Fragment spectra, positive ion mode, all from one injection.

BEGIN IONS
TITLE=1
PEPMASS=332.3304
91.0551 29 C7H7+
92.0580 2
148.9519 2
162.9117 4
163.9918 2
172.8952 1
188.0432 3
233.2155 2
240.2697 61 C16H34N+ loss of C7H8
241.2679 8
241.2732 18
247.7878 2
301.9418 1
332.3303 100 C23H42N+ precursor
END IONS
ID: Tentatively Benzyl-dimethyl-tetradecylammonium, CCCCCCCCCCCCCC[N+](C)(C)Cc1ccccc1 or a related isomer (C23H42N, [M]+). Likely class: Benzene and substituted derivatives. This scan alone may not settle the call. (p = 0.58). RT 945 s. CE 15.
Structure candidates, most likely first: Benzyl-dimethyl-tetradecylammonium, CCCCCCCCCCCCCC[N+](C)(C)Cc1ccccc1 as [M]+: 58% | N-benzylhexadecan-1-amine, CCCCCCCCCCCCCCCCNCc1ccccc1 as [M+H]+: 4% | Piptamine(antibiotic), CCCCCCCCCCCCCCCN(C)Cc1ccccc1 as [M+H]+: 3% | not listed: 35%

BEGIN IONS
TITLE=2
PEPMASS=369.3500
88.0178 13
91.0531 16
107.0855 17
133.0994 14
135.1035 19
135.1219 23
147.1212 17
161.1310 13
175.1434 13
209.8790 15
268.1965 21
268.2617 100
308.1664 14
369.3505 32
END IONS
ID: Ion formula probably C27H45+. This spectrum alone may not be enough to confirm it. Some main peaks are unassigned, so the spectrum may be mixed. RT 929 s. CE 15.

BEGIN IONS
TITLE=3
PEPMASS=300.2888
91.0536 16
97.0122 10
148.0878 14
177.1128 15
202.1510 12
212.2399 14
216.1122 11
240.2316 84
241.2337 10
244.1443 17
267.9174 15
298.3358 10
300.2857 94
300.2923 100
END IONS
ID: Ion formula probably C18H38NO2+. RT 941 s. CE 15.

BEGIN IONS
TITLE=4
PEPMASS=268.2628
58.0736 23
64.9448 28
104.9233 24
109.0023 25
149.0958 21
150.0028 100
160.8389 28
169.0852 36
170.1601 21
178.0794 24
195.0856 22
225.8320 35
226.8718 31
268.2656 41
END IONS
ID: No confident formula. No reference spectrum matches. RT 927 s. CE 15.

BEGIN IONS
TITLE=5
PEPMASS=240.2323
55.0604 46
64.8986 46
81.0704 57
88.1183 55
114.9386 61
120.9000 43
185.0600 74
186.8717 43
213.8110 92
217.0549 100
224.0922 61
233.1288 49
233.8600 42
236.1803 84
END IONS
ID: Ion formula C15H30NO+; adduct and structure open. Possibly formed in the source. Some main peaks are unassigned, so the spectrum may be mixed. RT 955 s. CE 15.

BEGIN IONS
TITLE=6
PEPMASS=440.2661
71.0137 4 C3H3O2+
73.0290 4 C3H5O2+
99.0084 100 C4H3O3+
101.0244 38 C4H5O3+
117.0187 11 C4H5O4+
134.9730 11 C3H3O4S+
134.9774 8
162.9694 4
180.9806 35 C4H5O6S+
181.9880 3
189.1656 3
336.2867 2
END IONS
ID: Ion formula probably C20H42NO7S+. Another ion of the same compound would help confirm this. (p = 0.76). RT 939 s. CE 15.

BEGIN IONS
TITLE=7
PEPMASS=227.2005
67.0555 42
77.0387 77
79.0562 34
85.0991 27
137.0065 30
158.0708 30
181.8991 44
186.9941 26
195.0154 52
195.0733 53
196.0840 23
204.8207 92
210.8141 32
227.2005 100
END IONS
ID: Fragments with one fitting formula: 85.0991 C6H13+, 67.0555 C5H7+. No confident formula. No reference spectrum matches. RT 957 s. CE 15.

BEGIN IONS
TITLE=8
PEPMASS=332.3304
58.0668 3
91.0547 52 C7H7+
92.0556 2
92.0591 3
104.0742 2
198.2233 2
219.0233 2
230.1767 3
240.2677 84 C16H34N+ loss of C7H8
241.2693 15
261.1810 2
270.2733 2
276.2411 3
332.3293 100 C23H42N+ precursor
END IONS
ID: Tentatively Benzyl-dimethyl-tetradecylammonium, CCCCCCCCCCCCCC[N+](C)(C)Cc1ccccc1 or a related isomer (C23H42N, [M]+). Likely class: Benzene and substituted derivatives. This scan alone may not settle the call. (p = 0.58). RT 946 s. CE 15.
Structure candidates, most likely first: Benzyl-dimethyl-tetradecylammonium, CCCCCCCCCCCCCC[N+](C)(C)Cc1ccccc1 as [M]+: 58% | N-benzylhexadecan-1-amine, CCCCCCCCCCCCCCCCNCc1ccccc1 as [M+H]+: 4% | Piptamine(antibiotic), CCCCCCCCCCCCCCCN(C)Cc1ccccc1 as [M+H]+: 3% | not listed: 35%

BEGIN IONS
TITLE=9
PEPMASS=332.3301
55.0386 11
73.0672 7
91.0546 55 C7H7+
167.1198 7
172.0094 7
191.0891 8
193.7664 7
210.8468 7
211.9606 9
240.2691 100 C16H34N+ loss of C7H8
241.2742 16
280.9138 6
298.1484 8
332.3332 62 C23H42N+ precursor
END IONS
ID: Tentatively Benzyl-dimethyl-tetradecylammonium, CCCCCCCCCCCCCC[N+](C)(C)Cc1ccccc1 or a related isomer (C23H42N, [M]+). (p = 0.62). RT 956 s. CE 15.
Structure candidates, most likely first: Benzyl-dimethyl-tetradecylammonium, CCCCCCCCCCCCCC[N+](C)(C)Cc1ccccc1 as [M]+: 62% | N-benzylhexadecan-1-amine, CCCCCCCCCCCCCCCCNCc1ccccc1 as [M+H]+: 5% | Piptamine(antibiotic), CCCCCCCCCCCCCCCN(C)Cc1ccccc1 as [M+H]+: 4% | not listed: 29%

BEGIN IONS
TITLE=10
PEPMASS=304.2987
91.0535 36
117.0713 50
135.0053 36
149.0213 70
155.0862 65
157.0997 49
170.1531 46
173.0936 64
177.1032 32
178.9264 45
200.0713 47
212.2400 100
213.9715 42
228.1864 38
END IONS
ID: Ion formula probably C21H38N+. Some main peaks are unassigned, so the spectrum may be mixed. RT 957 s. CE 15.

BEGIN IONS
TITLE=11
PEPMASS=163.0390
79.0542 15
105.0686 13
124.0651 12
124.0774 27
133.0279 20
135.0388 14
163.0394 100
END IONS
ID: Ion formula probably C9H7O3+. RT 934 s. CE 15.

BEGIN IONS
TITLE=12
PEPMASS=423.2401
99.0089 100 C4H3O3+
117.0194 17 C4H5O4+
117.0735 12 C6H13S+
134.9760 18 C3H3O4S+
152.0082 11
162.9724 56
184.9503 15
189.0941 11 C9H17O2S+
196.0779 10
244.7765 31
291.1425 14
312.6760 21
343.1695 16
385.2312 14
END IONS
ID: Ion formula probably C20H39O7S+. Likely class: Fatty Acyls. (p = 0.78). RT 939 s. CE 15.
Structure candidates for C20H38O7S [M+H]+, most likely first: Docusate, CCCCC(CC)COC(=O)CC(C(=O)OCC(CC)CCCC)S(=O)(=O)O: 24% | 4-hexadecoxy-4-oxo-2-sulfobutanoic acid, CCCCCCCCCCCCCCCCOC(=O)CC(C(=O)O)S(=O)(=O)O: 4% | 1,4-dioctoxy-1,4-dioxobutane-2-sulfonic acid, CCCCCCCCOC(=O)CC(C(=O)OCCCCCCCC)S(=O)(=O)O: 3% | 4-hexadecoxy-4-oxo-3-sulfobutanoic acid, CCCCCCCCCCCCCCCCOC(=O)C(CC(=O)O)S(=O)(=O)O: 3% | not listed: 66%

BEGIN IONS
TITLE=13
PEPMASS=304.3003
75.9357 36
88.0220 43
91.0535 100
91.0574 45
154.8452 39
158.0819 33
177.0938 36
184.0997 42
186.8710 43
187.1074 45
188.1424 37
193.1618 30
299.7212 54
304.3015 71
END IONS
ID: Ion formula probably C21H38N+. This scan alone may not settle the call. Some main peaks are unassigned, so the spectrum may be mixed. RT 930 s. CE 15.

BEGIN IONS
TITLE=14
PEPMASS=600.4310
175.8412 4
177.9180 4
180.0597 4
206.9056 3
227.2001 100 C14H27O2+
228.2011 20
304.3744 4
328.7428 4
333.6808 4
374.9376 5
389.2853 6
479.1368 4
506.6696 4
526.3730 5
END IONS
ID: Likely formula C29H58O11 ([M+NH4]+, ion C29H62NO11+). This scan alone may not settle the call. (p = 0.91). RT 948 s. CE 15.
Structure candidates for C29H58O11 [M+NH4]+, most likely first: CCCCCCCCCCCC(=O)OCCOCCOCCOCCOCC(O)COCCOCCOCCO (in silico): 4% | CCCCCCCCCCCC(=O)OCCOCC(O)COCCOCCOCCOCCOCCOCCO (in silico): 4% | CCCCCCCCCCCC(=O)OCCOCCOCCOCCOCCOCCOCCOCC(O)CO (in silico): 3% | not listed: 89%

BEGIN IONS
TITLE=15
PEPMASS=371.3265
268.2637 100 C17H34NO+ loss of C4H9NO2
269.2668 18
END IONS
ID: Ion formula probably C21H43N2O3+. (p = 0.77). RT 951 s. CE 15.

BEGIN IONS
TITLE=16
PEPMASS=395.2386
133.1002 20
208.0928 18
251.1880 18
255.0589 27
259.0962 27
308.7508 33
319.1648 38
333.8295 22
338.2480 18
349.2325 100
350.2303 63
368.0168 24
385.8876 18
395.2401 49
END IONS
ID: Neutral losses: CH2O2 to 349.2325. No confident formula. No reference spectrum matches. RT 933 s. CE 15.

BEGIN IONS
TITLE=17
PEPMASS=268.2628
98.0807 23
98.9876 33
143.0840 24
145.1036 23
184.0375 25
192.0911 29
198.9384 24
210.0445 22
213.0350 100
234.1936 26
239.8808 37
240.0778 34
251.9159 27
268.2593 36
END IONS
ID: No confident formula. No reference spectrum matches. RT 928 s. CE 15.

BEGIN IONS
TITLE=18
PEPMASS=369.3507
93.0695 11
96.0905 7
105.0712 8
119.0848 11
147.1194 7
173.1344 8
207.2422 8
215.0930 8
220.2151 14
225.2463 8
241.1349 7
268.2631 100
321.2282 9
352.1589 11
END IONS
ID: Candidate ion formulas, none certain: C22H45N2O2+, score 0.13. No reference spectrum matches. RT 940 s. CE 15.

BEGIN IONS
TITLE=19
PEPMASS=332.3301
91.0541 42 C7H7+
119.0901 9
179.0872 5
181.0789 5
183.0336 4
217.1319 4
240.1483 4
240.2458 4
240.2681 81 C16H34N+ loss of C7H8
241.2707 6
241.2775 13
242.2731 5
279.2283 9
332.3307 100 C23H42N+ precursor
END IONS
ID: Tentatively Benzyl-dimethyl-tetradecylammonium, CCCCCCCCCCCCCC[N+](C)(C)Cc1ccccc1 or a related isomer (C23H42N, [M]+). Likely class: Benzene and substituted derivatives. This scan alone may not settle the call. (p = 0.58). RT 956 s. CE 15.
Structure candidates, most likely first: Benzyl-dimethyl-tetradecylammonium, CCCCCCCCCCCCCC[N+](C)(C)Cc1ccccc1 as [M]+: 58% | N-benzylhexadecan-1-amine, CCCCCCCCCCCCCCCCNCc1ccccc1 as [M+H]+: 4% | Piptamine(antibiotic), CCCCCCCCCCCCCCCN(C)Cc1ccccc1 as [M+H]+: 3% | not listed: 35%

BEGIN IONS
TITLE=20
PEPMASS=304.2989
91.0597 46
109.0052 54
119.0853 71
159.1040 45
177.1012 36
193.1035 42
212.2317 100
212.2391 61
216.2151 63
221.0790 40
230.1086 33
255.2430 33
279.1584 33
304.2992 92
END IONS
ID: Ion formula probably C21H38N+. This scan alone may not settle the call. Some main peaks are unassigned, so the spectrum may be mixed. RT 942 s. CE 15.

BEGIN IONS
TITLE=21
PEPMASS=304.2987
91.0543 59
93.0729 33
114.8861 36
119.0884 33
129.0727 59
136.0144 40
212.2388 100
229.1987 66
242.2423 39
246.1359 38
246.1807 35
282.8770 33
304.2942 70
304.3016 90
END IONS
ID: Tentatively Benzododecinium, CCCCCCCCCCCC[N+](C)(C)Cc1ccccc1 or a related isomer (C21H38N, [M]+). Some main peaks are unassigned, so the spectrum may be mixed. RT 956 s. CE 15.

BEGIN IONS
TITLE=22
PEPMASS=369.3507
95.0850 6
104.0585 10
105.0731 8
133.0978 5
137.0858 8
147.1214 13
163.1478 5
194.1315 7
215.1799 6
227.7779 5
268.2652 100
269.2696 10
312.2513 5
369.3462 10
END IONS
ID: Candidate ion formulas, none certain: C22H45N2O2+, score 0.13. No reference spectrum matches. RT 940 s. CE 15.

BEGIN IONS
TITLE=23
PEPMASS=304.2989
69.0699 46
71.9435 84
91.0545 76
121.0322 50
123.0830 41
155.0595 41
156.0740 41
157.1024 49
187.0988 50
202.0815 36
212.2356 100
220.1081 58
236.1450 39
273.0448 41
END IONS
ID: Fragments with one fitting formula: 69.0699 C5H9+. No confident formula. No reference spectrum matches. RT 942 s. CE 15.

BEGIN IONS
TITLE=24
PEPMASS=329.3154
91.0553 42 C7H7+
92.0593 5
119.0860 3
208.1958 3
240.2681 100 C16H34N+ loss of C3H7NO2
241.2727 8
256.0327 3
268.2613 47 C17H34NO+ loss of C2H7NO
268.2673 33
269.2643 19
280.2256 3
299.1692 3
300.1654 4
309.2096 3
END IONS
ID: Ion formula probably C19H41N2O2+. (p = 0.62). RT 932 s. CE 15.
Structure candidates for C19H40N2O2 [M+H]+, most likely first: N,N-dimethyl-3-(tetradecanoylamino)propan-1-amine oxide, CCCCCCCCCCCCCC(=O)NCCC[N+](C)(C)[O-]: 48% | not listed: 52%

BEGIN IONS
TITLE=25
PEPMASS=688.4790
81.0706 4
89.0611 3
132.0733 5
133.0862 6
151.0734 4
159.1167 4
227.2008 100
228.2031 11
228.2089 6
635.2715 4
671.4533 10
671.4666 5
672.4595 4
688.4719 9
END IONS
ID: Neutral losses: NH3 to 671.4533. Candidate ion formulas, none certain: C40H66NO8+, score 0.33. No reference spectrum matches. RT 952 s. CE 15.

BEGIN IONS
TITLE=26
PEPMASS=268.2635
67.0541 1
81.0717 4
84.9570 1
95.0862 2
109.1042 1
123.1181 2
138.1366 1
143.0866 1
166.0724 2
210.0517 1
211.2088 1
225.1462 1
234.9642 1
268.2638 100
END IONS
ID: Fragments with one fitting formula: 123.1181 C9H15+, 95.0862 C7H11+. No confident formula. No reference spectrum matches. RT 952 s. CE 15.

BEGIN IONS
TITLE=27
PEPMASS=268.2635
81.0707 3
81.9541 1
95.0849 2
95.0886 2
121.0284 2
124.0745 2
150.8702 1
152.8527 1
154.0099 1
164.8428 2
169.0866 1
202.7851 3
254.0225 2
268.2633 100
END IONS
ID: Fragments with one fitting formula: 81.0707 C6H9+. No confident formula. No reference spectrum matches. RT 951 s. CE 15.

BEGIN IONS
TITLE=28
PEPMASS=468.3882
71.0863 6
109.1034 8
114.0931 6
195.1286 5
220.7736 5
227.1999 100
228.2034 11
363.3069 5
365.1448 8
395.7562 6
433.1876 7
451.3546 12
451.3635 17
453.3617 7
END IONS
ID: Neutral losses: NH3 to 451.3635. Fragments with one fitting formula: 71.0863 C5H11+. No confident formula. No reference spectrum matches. RT 950 s. CE 15.

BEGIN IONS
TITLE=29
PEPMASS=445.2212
81.0723 20
122.0984 12
191.0015 24 C6H7O5S+
202.9588 100 C4H4NaO6S+
203.9697 10
220.9696 67
223.1661 10
233.1529 16
248.1636 10
317.1596 12 C15H25O7+ loss of C5H13NaS
326.9654 11
333.1028 21
334.1048 16
398.2745 12
END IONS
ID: Tentatively Docusate, CCCCC(CC)COC(=O)CC(C(=O)OCC(CC)CCCC)S(=O)(=O)O or a related isomer (C20H38O7S, [M+Na]+). (p = 0.61). RT 939 s. CE 15.
Structure candidates for C20H38O7S [M+Na]+, most likely first: Docusate, CCCCC(CC)COC(=O)CC(C(=O)OCC(CC)CCCC)S(=O)(=O)O: 44% | not listed: 56%

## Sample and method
Mass spectrometer: Waters SYNAPT G2-S
